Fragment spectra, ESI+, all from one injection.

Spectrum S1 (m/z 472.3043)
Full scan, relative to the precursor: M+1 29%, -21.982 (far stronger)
98.0215 (2, C2H5NNaO2+), 118.0711 (1), 145.1023 (1, C11H13+), 253.1964 (1, C19H25+), 379.3000 (2), 397.2740 (4, C26H37O3+ (loss of H6NNaO2)), 454.2950 (5, C26H41NNaO4+ (loss of H2O)), 454.3462 (1), 472.3045 (100, precursor)
Call: Tentatively glycodeoxycholic acid, CC(CCC(=O)NCC(=O)O)C1CCC2C3CCC4CC(O)CCC4(C)C3CC(O)C12C (C26H43NO5, [M+Na]+). Estimated probability 0.53. Retention 318 s. CE 30.
Chance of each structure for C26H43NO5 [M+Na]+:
- glycodeoxycholic acid, CC(CCC(=O)NCC(=O)O)C1CCC2C3CCC4CC(O)CCC4(C)C3CC(O)C12C: 53%
- Glycoursodeoxycholic acid, CC(CCC(=O)NCC(=O)O)C1CCC2C3C(O)CC4CC(O)CCC4(C)C3CCC12C: 7%
- Glycohyodeoxycholic acid, CC(CCC(=O)NCC(=O)O)C1CCC2C3CC(O)C4CC(O)CCC4(C)C3CCC12C: 4%
- not listed: 36%

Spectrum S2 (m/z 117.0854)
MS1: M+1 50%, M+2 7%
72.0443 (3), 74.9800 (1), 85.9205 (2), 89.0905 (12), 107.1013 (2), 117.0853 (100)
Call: Losses from the precursor: CO to 89.0905. Retention 318 s. CE 30.

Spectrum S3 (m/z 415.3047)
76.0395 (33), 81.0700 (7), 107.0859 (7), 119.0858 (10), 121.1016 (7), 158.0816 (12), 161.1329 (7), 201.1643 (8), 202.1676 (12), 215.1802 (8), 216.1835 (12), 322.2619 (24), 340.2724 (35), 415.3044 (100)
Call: Losses from the precursor: C2H5NO2 to 340.2724. Small ions: 161.1329 C12H17+, 158.0816 C7H12NO3+, 121.1016 C9H13+, 119.0858 C9H11+, 107.0859 C8H11+, 81.0700 C6H9+, 76.0395 C2H6NO2+. Retention 324 s. CE 30.

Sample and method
Organism: Homo sapiens
Instrument: Thermo Q Exactive Plus Orbitrap
Study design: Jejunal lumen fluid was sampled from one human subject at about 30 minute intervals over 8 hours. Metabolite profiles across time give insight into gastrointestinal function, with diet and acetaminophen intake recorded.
Method: HILIC, positive mode
Material: jejunum lumen supernatant
Time: time point 16
Sample metadata: factor: Time point 16
Dataset: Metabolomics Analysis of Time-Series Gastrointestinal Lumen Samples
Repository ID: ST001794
